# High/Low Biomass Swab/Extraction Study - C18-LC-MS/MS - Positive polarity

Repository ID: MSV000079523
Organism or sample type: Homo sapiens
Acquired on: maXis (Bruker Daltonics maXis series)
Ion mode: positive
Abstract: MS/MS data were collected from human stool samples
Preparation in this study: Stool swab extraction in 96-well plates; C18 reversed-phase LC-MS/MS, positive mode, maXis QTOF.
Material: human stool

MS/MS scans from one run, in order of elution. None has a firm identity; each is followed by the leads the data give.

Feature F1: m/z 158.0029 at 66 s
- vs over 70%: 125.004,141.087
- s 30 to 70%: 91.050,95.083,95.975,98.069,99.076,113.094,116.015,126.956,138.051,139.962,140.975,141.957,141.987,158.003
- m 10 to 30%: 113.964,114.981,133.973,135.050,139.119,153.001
Neutral losses: NH3 to 140.975.

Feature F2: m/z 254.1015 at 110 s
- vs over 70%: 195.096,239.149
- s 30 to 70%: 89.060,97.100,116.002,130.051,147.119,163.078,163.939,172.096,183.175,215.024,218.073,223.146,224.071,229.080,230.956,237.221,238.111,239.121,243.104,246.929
By mass alone: 97.100 C7H13+, 89.060 C4H9O2+.

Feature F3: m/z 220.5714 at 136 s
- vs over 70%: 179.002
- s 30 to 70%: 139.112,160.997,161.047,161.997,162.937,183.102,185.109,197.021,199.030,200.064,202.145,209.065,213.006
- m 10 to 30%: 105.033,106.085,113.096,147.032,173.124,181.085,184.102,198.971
Unassigned.

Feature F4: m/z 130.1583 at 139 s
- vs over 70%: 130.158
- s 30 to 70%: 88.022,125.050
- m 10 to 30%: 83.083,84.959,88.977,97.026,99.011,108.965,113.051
Ion formula probably C8H20N+. This scan alone may not settle the call. Much of the strong signal is not assigned to this ion.

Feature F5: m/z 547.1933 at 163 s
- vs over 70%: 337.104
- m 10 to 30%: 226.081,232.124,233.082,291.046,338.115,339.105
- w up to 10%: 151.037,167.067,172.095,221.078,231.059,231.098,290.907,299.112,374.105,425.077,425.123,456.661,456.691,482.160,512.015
Candidate ion formulas, none certain: C26H31N2O11+ 0.09.

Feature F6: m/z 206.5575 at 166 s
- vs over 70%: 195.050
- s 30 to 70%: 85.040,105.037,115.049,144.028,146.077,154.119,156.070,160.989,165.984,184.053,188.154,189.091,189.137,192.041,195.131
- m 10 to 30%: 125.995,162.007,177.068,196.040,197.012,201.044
Not annotated.

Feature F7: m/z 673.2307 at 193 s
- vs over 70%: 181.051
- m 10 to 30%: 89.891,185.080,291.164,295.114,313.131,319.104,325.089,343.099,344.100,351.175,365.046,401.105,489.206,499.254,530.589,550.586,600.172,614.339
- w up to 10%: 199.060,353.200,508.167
Candidate ion formulas, none certain: C25H41N2O19+ 0.12.

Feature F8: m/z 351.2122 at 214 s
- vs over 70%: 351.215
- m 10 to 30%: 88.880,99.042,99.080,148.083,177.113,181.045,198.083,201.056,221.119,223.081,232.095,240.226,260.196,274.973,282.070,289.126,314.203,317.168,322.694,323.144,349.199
Ion formula probably C18H32NaO5+. This ion alone may not settle the call. Much of the strong signal is not assigned to this ion.

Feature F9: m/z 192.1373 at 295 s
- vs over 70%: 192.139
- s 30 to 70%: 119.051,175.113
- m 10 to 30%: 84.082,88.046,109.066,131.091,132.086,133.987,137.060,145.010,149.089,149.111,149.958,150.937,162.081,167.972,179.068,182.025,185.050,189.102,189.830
Ion formula C12H18NO+; adduct and structure open. This scan alone may not settle the call. Much of the strong signal is not assigned to this ion.

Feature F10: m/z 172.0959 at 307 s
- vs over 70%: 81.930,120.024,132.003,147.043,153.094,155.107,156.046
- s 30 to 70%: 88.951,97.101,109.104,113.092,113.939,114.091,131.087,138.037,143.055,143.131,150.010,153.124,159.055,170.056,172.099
By mass alone: 97.101 C7H13+.

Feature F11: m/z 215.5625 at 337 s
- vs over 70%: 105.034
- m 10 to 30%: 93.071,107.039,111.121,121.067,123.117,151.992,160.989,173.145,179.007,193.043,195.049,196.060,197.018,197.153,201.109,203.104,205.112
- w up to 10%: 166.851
Not annotated.

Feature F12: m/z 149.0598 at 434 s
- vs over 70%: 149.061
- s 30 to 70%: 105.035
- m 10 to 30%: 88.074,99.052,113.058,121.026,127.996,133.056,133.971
Ion formula probably C9H9O2+.

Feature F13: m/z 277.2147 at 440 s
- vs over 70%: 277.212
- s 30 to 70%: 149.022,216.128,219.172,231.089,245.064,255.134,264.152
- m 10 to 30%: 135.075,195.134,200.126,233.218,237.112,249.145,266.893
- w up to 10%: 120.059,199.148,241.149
Ion formula probably C16H30NaO2+. This ion alone may not settle the call. Much of the strong signal is not assigned to this ion.

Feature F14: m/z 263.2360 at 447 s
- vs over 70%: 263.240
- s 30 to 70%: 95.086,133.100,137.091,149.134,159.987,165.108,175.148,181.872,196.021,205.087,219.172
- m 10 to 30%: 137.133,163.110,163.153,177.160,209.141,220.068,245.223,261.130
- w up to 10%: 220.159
Ion formula probably C18H31O+.

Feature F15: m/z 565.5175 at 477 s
- vs over 70%: 265.255 [C18H33O+],283.263 [C18H35O2+]
- m 10 to 30%: 95.084,99.116 [C7H15+],125.132 [C9H17+],135.116 [C10H15+],139.115,143.111,149.135,171.140 [C10H19O2+],199.163,207.142,247.239,284.264,285.269,337.102,529.504,547.507 [C36H67O3+ (loss of H2O)],548.517,562.419,563.388,563.425
Ion formula probably C36H69O4+. (p = 0.80)

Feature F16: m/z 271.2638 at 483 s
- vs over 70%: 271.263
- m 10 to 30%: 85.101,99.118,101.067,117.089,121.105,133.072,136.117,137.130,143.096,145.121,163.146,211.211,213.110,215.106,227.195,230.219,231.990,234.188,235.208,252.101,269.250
Ion formula probably C17H35O2+. Much of the strong signal is not assigned to this ion.

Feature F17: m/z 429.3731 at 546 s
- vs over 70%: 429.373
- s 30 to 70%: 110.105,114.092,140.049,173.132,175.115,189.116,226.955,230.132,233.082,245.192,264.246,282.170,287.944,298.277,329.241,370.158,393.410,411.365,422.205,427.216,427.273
Ion formula probably C29H49O2+. Much of the strong signal is not assigned to this ion.

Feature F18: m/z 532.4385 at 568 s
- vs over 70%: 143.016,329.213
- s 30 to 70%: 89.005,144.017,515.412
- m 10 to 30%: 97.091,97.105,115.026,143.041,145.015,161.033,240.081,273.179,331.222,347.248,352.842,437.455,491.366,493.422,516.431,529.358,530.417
Neutral losses: NH3 to 515.412.

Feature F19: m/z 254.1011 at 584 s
- vs over 70%: 172.097 [C8H14NO3+ (loss of C2H3NaO2)],254.101 [C10H17NNaO5+ precursor]
- m 10 to 30%: 87.044 [C4H7O2+],173.101
- w up to 10%: 86.061,88.050,97.099,109.967,112.076 [C6H10NO+],147.050,158.880,164.951,186.111,194.079 [C8H13NNaO3+ (loss of C2H4O2)],196.080,205.979,214.052,216.093,221.114,236.155,239.146,239.150
Ion C10H17NNaO5+, likely [M+Na]+ of C10H17NO5; structure open. This scan alone may not settle the call. (p = 0.83).
Structure candidates for C10H17NO5 [M+Na]+, most likely first: 2-[acetyl(2-acetyloxyethyl)amino]ethyl acetate, CC(=O)OCCN(CCOC(C)=O)C(C)=O, p=47% | something else, p=53%

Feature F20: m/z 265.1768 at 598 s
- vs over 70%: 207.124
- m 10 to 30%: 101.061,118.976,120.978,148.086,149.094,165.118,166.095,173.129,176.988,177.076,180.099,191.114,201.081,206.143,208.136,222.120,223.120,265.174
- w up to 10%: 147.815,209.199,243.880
By mass alone: 101.061 C5H9O2+. Candidate ion formulas, none certain: C11H25N2O5+ 0.10.

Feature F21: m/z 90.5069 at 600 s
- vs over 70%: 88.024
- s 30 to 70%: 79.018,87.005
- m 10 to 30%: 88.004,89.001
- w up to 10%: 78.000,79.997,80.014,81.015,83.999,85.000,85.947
Unknown.
